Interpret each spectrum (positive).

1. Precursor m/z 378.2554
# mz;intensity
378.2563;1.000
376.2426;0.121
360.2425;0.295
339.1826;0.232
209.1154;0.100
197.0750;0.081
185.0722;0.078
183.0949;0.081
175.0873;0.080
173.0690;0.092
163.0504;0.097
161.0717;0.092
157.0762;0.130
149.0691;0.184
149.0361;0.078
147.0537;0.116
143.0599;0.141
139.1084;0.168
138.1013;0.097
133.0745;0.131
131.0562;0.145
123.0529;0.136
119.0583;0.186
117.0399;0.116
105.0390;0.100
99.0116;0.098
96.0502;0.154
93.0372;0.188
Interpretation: By mass alone: 157.0762 C10H9N2+, 143.0599 C9H7N2+. Retention 0.6 min.

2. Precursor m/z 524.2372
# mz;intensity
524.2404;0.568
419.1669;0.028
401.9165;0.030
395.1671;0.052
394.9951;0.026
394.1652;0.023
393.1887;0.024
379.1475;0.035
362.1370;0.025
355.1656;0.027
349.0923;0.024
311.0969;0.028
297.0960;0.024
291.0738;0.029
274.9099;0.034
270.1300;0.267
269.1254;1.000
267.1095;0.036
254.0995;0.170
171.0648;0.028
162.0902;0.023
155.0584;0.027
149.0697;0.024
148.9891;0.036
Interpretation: Tentative formulas, best first: C26H35N3NaO7+ (86% of fragment height). Retention 2.5 min.

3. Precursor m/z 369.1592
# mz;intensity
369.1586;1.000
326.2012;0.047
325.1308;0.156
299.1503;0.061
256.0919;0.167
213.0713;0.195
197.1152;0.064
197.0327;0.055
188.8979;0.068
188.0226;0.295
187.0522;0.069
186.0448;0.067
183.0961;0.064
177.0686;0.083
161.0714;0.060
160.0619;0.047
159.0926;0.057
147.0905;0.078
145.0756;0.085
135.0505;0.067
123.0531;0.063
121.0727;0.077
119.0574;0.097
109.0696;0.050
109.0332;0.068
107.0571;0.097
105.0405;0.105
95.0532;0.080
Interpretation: By mass alone: 160.0619 C7H6N5+, 145.0756 C9H9N2+. Retention 3.0 min.

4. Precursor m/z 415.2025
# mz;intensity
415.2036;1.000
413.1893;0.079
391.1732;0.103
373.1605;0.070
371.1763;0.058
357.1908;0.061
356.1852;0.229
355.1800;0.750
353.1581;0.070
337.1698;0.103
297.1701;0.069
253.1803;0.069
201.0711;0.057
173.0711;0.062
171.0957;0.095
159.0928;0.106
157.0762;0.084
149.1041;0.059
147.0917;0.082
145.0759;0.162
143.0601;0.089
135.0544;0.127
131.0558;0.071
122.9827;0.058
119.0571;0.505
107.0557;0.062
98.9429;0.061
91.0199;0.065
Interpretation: Losses from the precursor: C2H4O2 to 355.1800. By mass alone: 157.0762 C10H9N2+, 147.0917 C9H11N2+, 145.0759 C9H9N2+, 143.0601 C9H7N2+. Retention 4.5 min.

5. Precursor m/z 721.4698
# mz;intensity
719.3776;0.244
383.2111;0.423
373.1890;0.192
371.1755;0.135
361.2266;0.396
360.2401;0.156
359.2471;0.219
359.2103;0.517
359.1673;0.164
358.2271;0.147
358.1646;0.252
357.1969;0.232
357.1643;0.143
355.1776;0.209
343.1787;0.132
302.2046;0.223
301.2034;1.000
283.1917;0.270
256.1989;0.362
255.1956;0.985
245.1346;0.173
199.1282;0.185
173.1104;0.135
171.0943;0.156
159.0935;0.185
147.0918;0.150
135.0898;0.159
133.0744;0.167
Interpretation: By mass alone: 147.0918 C9H11N2+. Retention 6.0 min.

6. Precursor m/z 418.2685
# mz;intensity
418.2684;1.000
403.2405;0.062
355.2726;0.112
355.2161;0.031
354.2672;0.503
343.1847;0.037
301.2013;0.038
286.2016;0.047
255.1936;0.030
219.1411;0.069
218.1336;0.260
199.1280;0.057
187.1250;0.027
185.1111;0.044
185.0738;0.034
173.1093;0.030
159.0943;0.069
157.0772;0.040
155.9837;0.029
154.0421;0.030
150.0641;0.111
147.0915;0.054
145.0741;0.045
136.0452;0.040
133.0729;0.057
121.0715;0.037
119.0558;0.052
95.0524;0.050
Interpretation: By mass alone: 147.0915 C9H11N2+. Retention 6.1 min.

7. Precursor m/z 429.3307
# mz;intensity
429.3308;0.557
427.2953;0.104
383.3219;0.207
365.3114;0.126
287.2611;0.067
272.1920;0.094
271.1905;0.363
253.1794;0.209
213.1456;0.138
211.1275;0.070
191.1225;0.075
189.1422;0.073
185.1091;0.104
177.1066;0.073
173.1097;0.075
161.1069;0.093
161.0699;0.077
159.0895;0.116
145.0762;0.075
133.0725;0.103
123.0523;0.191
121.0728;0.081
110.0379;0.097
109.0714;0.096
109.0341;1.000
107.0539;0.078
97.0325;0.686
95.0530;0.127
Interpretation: By mass alone: 161.1069 C10H13N2+, 145.0762 C9H9N2+. Retention 7.3 min.

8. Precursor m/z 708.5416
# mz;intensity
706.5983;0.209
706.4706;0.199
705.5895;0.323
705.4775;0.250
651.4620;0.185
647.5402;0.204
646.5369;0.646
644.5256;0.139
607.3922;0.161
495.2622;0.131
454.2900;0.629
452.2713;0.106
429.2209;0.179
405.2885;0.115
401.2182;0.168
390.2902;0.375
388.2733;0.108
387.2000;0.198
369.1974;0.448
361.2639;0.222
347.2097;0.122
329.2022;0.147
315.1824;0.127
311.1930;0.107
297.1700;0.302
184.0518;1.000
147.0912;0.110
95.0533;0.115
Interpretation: Losses from the precursor: CH2O2 + H2O to 644.5256. By mass alone: 147.0912 C9H11N2+. Retention 9.3 min.

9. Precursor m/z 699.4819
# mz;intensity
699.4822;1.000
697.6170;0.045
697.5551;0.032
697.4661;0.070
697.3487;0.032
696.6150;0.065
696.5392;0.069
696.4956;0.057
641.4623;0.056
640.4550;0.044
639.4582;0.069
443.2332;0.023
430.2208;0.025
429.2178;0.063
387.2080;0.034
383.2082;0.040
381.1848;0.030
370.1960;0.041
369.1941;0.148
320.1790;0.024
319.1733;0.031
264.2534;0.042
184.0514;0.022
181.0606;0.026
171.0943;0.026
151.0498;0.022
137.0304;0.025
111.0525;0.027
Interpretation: Losses from the precursor: C2H4O2 to 639.4582. By mass alone: 151.0498 C7H7N2O2+. Retention 9.5 min.

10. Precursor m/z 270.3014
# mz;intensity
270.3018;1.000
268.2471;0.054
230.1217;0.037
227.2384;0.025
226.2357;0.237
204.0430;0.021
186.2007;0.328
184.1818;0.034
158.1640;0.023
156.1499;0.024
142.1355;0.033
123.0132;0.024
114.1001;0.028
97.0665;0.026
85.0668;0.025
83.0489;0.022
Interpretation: Unassigned. Retention 12.0 min.

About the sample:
Source: Lobophytum sp.
MS platform: maXis
Material: soft coral extract
Study: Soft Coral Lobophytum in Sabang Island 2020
Tags: Soft Coral, Diterpene, Cembranoids
MassIVE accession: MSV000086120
